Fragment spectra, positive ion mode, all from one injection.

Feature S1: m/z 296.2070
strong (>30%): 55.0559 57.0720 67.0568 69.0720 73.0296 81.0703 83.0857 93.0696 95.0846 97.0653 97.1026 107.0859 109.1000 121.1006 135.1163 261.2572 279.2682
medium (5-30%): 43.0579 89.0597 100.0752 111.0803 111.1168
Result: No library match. No confident formula. Fragments with one fitting formula: 111.1168 C8H15+, 107.0859 C8H11+, 97.1026 C7H13+, 89.0597 C4H9O2+, 83.0857 C6H11+, 81.0703 C6H9+, 73.0296 C3H5O2+. Possible markers: 89.0597 (polyethylene glycol unit). Elutes at 543 s.

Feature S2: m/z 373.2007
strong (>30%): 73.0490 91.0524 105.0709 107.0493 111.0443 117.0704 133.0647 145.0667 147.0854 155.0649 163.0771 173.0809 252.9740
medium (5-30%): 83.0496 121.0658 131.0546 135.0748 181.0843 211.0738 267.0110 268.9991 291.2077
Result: Ion C22H29O5+, likely [M+H]+ of C22H28O5; structure open. Elutes at 543 s.

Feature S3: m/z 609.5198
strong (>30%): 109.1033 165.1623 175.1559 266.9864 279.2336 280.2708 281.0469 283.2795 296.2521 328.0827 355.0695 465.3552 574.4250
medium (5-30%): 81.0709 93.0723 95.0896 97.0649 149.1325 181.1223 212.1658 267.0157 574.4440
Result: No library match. No confident formula. Fragments with one fitting formula: 149.1325 C11H17+, 81.0709 C6H9+. Elutes at 543 s.

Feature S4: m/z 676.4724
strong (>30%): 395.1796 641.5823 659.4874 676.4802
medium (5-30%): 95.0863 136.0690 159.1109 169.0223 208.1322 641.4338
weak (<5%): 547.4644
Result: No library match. No confident formula. Precursor loses H2O + NH3 to 641.4338. Fragments with one fitting formula: 95.0863 C7H11+. Elutes at 543 s.

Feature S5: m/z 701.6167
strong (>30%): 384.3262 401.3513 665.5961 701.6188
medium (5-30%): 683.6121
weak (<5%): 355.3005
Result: [M+H]+ of C44H80N2O4; a weak lead is CCCCCCC(O)CCCCCCCCCCC(=O)NCc1cccc(CNC(=O)CCCCCCCCCCC(O)CCCCCC)c1 or something close to it. Estimated probability 0.55. Elutes at 544 s.
Possible structures for C44H80N2O4 [M+H]+ (probability): CCCCCCC(O)CCCCCCCCCCC(=O)NCc1cccc(CNC(=O)CCCCCCCCCCC(O)CCCCCC)c1: 0.55; CCCCCCC(O)CCCCCCCCCCC(=O)NCc1ccc(CNC(=O)CCCCCCCCCCC(O)CCCCCC)cc1: 0.05; none of these: 0.40
Peaks: 701.6188: C44H81N2O4+ (precursor); 683.6121: C44H79N2O3+ (H2O lost); 665.5961: C44H77N2O2+ (2 H2O lost); 401.3513: C26H45N2O+; 384.3262: C26H42NO+; 355.3005: C25H39O+

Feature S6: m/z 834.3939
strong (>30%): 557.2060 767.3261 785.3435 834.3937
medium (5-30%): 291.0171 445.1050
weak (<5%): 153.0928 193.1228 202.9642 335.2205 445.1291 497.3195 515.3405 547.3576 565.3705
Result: Ion formula probably C41H66Cl2NO12+. Estimated probability 0.57. Elutes at 544 s.
Possible structures for C41H62Cl2O12 [M+NH4]+ (probability): COC1CC(CC2OC(C(C)C(=O)O)C(C)CC2C)OC2(OC(C)(C3CCC(C)(C(O)C(OC)C(C)OC(=O)c4c(C)c(Cl)cc(Cl)c4O)O3)CC2C)C1C: 0.19; none of these: 0.81
Peaks: 834.3937: C41H66Cl2NO12+ (precursor); 785.3435: C40H59Cl2O11+ (CH7NO lost); 767.3261: C40H57Cl2O10+ (CH9NO2 lost); 557.2060: C28H39Cl2O7+; 335.2205: C20H31O4+; 291.0171: C12H13Cl2O4+; 202.9642: C8H5Cl2O2+; 193.1228: C12H17O2+

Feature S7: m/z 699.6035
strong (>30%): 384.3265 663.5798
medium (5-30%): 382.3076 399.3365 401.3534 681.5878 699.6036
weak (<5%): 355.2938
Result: Ion formula probably C44H79N2O4+. This ion alone may not settle the call. Estimated probability 0.63. Elutes at 544 s.
Peaks: 699.6036: C44H79N2O4+ (precursor); 681.5878: C44H77N2O3+ (H2O lost); 663.5798: C44H75N2O2+ (2 H2O lost); 401.3534: C26H45N2O+; 399.3365: C26H43N2O+; 384.3265: C26H42NO+; 355.2938: C20H39N2O3+

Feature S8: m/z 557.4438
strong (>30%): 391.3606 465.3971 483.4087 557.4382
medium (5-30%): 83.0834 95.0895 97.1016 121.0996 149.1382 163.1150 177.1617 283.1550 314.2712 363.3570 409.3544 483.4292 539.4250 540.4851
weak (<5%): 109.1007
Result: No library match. No confident formula. Fragments with one fitting formula: 149.1382 C5H17N4O+, 97.1016 C7H13+. Elutes at 545 s.

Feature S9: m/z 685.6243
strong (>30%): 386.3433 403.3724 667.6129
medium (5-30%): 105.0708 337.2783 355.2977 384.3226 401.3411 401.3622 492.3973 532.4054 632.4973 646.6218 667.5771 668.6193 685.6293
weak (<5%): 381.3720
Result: Ion C44H81N2O3+, likely [M+H]+ of C44H80N2O3; structure open. Estimated probability 0.83. Elutes at 545 s.
Possible structures for C44H80N2O3 [M+H]+ (probability): CCCCCCCCCCCCCCCCCC(=O)NCc1cccc(CNC(=O)CCCCCCCCCCC(O)CCCCCC)c1: 0.22; CCCCCCCCCCCCCCCCCC(=O)NCc1cccc(CNC(=O)CCCCCCCCCCCCCCCCCO)c1 (in silico): 0.03; none of these: 0.75
Peaks: 685.6293: C44H81N2O3+ (precursor); 667.6129: C44H79N2O2+ (H2O lost); 401.3411: C27H45O2+; 386.3433: C26H44NO+; 384.3226: C26H42NO+; 381.3720: C25H49O2+; 105.0708: C8H9+

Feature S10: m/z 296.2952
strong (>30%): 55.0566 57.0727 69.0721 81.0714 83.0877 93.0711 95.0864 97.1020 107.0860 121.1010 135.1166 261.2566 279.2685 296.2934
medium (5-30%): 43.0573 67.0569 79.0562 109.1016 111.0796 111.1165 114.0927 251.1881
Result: Ion formula C19H38NO+; adduct and structure open. Estimated probability 1.00. Elutes at 546 s.
Peaks: 296.2934: C19H38NO+ (precursor); 279.2685: C19H35O+ (NH3 lost); 261.2566: C19H33+ (H2O + NH3 lost); 135.1166: C10H15+; 121.1010: C9H13+; 114.0927: C6H12NO+; 111.1165: C8H15+; 111.0796: C7H11O+; 109.1016: C8H13+; 107.0860: C8H11+; 97.1020: C7H13+; 95.0864: C7H11+; 93.0711: C7H9+; 81.0714: C6H9+

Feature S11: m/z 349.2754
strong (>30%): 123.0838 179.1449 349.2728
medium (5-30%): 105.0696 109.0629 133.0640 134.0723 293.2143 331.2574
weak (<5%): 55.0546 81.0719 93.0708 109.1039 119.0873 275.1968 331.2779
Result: Ion formula probably C22H37O3+. This scan alone may not settle the call. Elutes at 546 s.

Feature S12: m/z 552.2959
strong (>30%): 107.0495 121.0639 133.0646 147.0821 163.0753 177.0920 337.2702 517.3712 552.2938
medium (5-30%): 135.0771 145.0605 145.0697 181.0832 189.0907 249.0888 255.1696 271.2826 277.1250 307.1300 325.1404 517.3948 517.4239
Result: Ion formula probably C32H42NO7+. This scan alone may not settle the call. Estimated probability 0.79. Elutes at 546 s.
Peaks: 552.2938: C32H42NO7+ (precursor); 325.1404: C20H21O4+; 307.1300: C20H19O3+; 249.0888: C17H13O2+; 189.0907: C12H13O2+; 177.0920: C11H13O2+; 163.0753: C10H11O2+; 133.0646: C9H9O+; 121.0639: C8H9O+; 107.0495: C7H7O+

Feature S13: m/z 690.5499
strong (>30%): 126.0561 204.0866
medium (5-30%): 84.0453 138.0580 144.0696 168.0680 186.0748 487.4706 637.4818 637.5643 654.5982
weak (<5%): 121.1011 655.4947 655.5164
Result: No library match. No confident formula. Precursor loses C8H13NO5 to 487.4706. Fragments with one fitting formula: 126.0561 C6H8NO2+, 84.0453 C4H6NO+. Elutes at 546 s.

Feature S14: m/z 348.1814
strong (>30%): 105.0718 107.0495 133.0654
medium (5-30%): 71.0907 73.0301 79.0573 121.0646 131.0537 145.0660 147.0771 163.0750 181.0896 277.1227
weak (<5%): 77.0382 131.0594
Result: Ion C19H26NO5+, likely [M+NH4]+ of C19H22O5; structure open. Estimated probability 0.74. Elutes at 546 s.
Possible structures for C19H22O5 [M+NH4]+ (probability): OCC(O)COc1ccc(Cc2ccc(OCC3CO3)cc2)cc1: 0.13; OCC(O)COc1ccccc1Cc1ccccc1OCC1CO1: 0.06; OCC(O)COc1ccccc1Cc1ccc(OCC2CO2)cc1: 0.05; none of these: 0.76
Peaks: 277.1227: C19H17O2+ (H9NO3 lost); 163.0750: C10H11O2+; 145.0660: C10H9O+; 133.0654: C9H9O+; 121.0646: C8H9O+; 107.0495: C7H7O+; 77.0382: C6H5+

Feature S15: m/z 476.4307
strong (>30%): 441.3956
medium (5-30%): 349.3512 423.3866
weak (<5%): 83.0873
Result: Ion formula probably C27H58NO5+. This ion alone may not settle the call. Estimated probability 0.88. Elutes at 546 s.
Peaks: 441.3956: C27H53O4+ (H2O + NH3 lost); 423.3866: C27H51O3+ (2 H2O + NH3 lost)

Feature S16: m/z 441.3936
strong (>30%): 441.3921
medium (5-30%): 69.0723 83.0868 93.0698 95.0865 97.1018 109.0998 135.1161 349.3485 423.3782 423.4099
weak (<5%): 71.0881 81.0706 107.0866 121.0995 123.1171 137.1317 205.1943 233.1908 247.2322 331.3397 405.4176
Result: Ion formula C27H53O4+; adduct and structure open. Estimated probability 0.99. Elutes at 547 s.
Peaks: 441.3921: C27H53O4+ (precursor); 349.3485: C24H45O+ (C3H8O3 lost); 233.1908: C16H25O+; 205.1943: C15H25+; 137.1317: C10H17+; 135.1161: C10H15+; 123.1171: C9H15+; 109.0998: C8H13+; 107.0866: C8H11+; 97.1018: C7H13+; 95.0865: C7H11+; 93.0698: C7H9+; 83.0868: C6H11+; 81.0706: C6H9+

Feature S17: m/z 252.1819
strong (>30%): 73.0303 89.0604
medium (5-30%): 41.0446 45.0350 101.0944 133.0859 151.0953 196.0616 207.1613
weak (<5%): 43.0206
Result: Ion formula probably C11H26NO5+. This ion alone may not settle the call. Much of the strong signal is not assigned to this ion. Elutes at 548 s.

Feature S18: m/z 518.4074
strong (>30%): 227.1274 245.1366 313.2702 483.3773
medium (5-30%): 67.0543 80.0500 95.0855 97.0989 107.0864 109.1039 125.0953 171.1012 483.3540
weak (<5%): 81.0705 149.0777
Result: Ion formula C28H56NO7+; adduct and structure open. This scan alone may not settle the call. Elutes at 548 s.

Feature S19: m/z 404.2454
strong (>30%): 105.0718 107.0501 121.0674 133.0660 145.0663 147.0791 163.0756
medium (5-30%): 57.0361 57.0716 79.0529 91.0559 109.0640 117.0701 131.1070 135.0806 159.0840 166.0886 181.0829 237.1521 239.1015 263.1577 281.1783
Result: Ion C23H34NO5+, likely [M+H]+ of C23H33NO5; structure open. Estimated probability 0.88. Elutes at 548 s.
Peaks: 163.0756: C10H11O2+; 147.0791: C10H11O+; 135.0806: C9H11O+; 133.0660: C9H9O+; 131.1070: C7H15O2+; 117.0701: C9H9+; 109.0640: C7H9O+; 107.0501: C7H7O+; 79.0529: C6H7+

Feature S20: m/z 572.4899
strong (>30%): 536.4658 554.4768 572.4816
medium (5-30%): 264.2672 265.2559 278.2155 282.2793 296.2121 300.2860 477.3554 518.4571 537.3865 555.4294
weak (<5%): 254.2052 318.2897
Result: Tentatively the lipid Cer 33:1;O5 (C33H65NO6, [M+H]+). Estimated probability 0.59. Elutes at 548 s.
Peaks: 572.4816: C33H66NO6+ (precursor); 554.4768: C33H64NO5+ (H2O lost); 536.4658: C33H62NO4+ (2 H2O lost); 518.4571: C33H60NO3+ (3 H2O lost); 282.2793: C18H36NO+; 264.2672: C18H34N+

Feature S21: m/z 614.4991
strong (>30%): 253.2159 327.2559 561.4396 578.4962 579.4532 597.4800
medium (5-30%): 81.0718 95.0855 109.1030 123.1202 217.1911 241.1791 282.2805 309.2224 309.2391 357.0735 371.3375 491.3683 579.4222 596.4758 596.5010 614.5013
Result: Ion formula probably C35H68NO7+. Elutes at 548 s.

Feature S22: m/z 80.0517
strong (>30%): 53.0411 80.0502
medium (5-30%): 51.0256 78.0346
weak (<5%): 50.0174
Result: Ion formula C5H6N+; adduct and structure open. Elutes at 549 s.

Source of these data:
Source given for the study: unidentified soil organisms
Instrument: TripleTOF 5600
Study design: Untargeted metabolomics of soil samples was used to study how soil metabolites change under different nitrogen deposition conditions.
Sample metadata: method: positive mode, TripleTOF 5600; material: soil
Study: Nitrogen deposition soil samples
Accession: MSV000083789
